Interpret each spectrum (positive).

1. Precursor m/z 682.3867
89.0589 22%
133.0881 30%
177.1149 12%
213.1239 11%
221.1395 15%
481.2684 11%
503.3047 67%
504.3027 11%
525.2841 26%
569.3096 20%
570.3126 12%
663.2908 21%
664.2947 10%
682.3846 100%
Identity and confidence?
Ion formula C28H60NO17+; adduct and structure open. A better scan would help confirm this. Observed at 2.7 min.

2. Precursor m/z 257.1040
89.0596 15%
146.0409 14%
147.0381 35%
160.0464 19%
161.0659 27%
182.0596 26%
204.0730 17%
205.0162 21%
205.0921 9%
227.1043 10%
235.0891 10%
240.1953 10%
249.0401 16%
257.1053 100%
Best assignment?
Low-mass fragments fit 89.0596 C4H9O2+. Possible markers: 89.0596 (polyethylene glycol unit). No formula scored well. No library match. Observed at 2.7 min.

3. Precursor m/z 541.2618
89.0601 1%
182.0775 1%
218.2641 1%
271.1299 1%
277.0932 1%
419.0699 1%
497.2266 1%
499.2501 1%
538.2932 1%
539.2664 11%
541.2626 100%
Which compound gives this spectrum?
Ion formula probably C22H46KO12+. Another ion of the same compound would help confirm this. Observed at 2.8 min.

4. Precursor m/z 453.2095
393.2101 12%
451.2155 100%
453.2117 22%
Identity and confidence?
Ion formula C18H38KO10+; adduct and structure open. Another ion of the same compound would help confirm this. Much of the strong signal is not assigned to this ion. Observed at 2.6 min.

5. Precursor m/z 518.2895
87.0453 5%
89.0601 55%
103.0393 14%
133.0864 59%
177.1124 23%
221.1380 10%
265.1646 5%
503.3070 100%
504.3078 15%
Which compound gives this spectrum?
Low-mass fragments fit 133.0864 C6H13O3+, 103.0393 C4H7O3+, 89.0601 C4H9O2+. Possible markers: 133.0864 (polyethylene glycol unit), 89.0601 (polyethylene glycol unit). No formula scored well. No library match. Observed at 2.9 min.

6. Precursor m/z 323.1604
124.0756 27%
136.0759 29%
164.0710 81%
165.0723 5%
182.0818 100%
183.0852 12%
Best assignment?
Ion formula probably C16H23N2O5+. Observed at 2.8 min.
Fragment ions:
  124.0756: C7H10NO+
  136.0759: C8H10NO+
  164.0710: C9H10NO2+
  182.0818: C9H12NO3+

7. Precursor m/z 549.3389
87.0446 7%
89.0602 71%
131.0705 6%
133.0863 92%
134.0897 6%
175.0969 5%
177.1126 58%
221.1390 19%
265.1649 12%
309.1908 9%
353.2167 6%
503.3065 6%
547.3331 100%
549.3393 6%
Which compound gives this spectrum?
Low-mass fragments fit 133.0863 C6H13O3+, 89.0602 C4H9O2+, 87.0446 C4H7O2+. Possible markers: 133.0863 (polyethylene glycol unit), 89.0602 (polyethylene glycol unit). No formula scored well. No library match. Observed at 2.9 min.

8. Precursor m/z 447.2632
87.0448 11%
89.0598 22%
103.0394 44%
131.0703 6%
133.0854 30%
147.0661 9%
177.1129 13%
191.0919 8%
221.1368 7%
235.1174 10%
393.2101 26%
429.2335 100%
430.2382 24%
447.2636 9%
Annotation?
Low-mass fragments fit 103.0394 C4H7O3+, 89.0598 C4H9O2+, 87.0448 C4H7O2+. Possible markers: 89.0598 (polyethylene glycol unit). No formula scored well. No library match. Observed at 2.7 min.

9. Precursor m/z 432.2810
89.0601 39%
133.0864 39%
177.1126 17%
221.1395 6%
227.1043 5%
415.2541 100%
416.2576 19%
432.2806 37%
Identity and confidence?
Likely Nonaethylene glycol, OCCOCCOCCOCCOCCOCCOCCOCCOCCO (C18H38O10, [M+NH4]+). Observed at 2.6 min.
Possible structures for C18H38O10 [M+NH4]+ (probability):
  Nonaethylene glycol, OCCOCCOCCOCCOCCOCCOCCOCCOCCO (87%)
  not listed (13%)
Fragment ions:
  89.0601: C4H9O2+ (piece *CCOCCO)
  133.0864: C6H13O3+ (piece *CCOCCOCCO)
  177.1126: C8H17O4+ (piece *CCOCCOCCOCCO)
  221.1395: C10H21O5+ (piece *CCOCCOCCOCCOCCO)
  415.2541: C18H39O10+ (loss of NH3)
  432.2806: C18H42NO10+ (precursor)

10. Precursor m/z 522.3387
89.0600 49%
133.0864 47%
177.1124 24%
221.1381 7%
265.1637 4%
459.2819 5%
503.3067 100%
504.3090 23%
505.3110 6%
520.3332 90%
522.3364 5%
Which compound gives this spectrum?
Low-mass fragments fit 133.0864 C6H13O3+, 89.0600 C4H9O2+. Possible markers: 133.0864 (polyethylene glycol unit), 89.0600 (polyethylene glycol unit). No formula scored well. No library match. Observed at 2.9 min.

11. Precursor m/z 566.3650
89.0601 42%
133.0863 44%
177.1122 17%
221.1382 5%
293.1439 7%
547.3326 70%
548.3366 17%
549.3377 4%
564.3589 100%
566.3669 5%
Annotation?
Low-mass fragments fit 133.0863 C6H13O3+, 89.0601 C4H9O2+. Possible markers: 133.0863 (polyethylene glycol unit), 89.0601 (polyethylene glycol unit). No formula scored well. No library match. Observed at 2.9 min.

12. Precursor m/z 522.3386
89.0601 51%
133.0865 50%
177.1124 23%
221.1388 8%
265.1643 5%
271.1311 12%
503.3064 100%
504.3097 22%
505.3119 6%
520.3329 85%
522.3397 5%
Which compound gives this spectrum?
Low-mass fragments fit 133.0865 C6H13O3+, 89.0601 C4H9O2+. Possible markers: 133.0865 (polyethylene glycol unit), 89.0601 (polyethylene glycol unit). No formula scored well. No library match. Observed at 2.8 min.

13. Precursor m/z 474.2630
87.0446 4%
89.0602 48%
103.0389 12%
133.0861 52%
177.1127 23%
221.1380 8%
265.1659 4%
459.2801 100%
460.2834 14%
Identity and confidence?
Low-mass fragments fit 103.0389 C4H7O3+, 89.0602 C4H9O2+. Possible markers: 89.0602 (polyethylene glycol unit). No formula scored well. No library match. Observed at 2.8 min.

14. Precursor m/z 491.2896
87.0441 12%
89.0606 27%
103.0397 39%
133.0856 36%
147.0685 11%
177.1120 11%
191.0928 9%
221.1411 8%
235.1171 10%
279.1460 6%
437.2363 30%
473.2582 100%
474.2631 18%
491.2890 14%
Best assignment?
Ion formula probably C28H44O5P+. This spectrum alone may not be enough to confirm it. Observed at 2.8 min.

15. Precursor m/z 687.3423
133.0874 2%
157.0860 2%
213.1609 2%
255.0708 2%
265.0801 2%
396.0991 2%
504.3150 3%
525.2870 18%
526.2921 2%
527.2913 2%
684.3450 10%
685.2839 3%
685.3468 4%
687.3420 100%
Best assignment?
Ion formula probably C28H56NaO17+. A better scan would help confirm this. Observed at 2.7 min.

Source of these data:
Species: Homo sapiens
Acquired on: maXis impact HD
Material: stool (fecal swab)
Method: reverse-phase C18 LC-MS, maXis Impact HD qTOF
Extract: 90% ethanol-water
Dataset: American Gut Phase 1 - Metabolomics
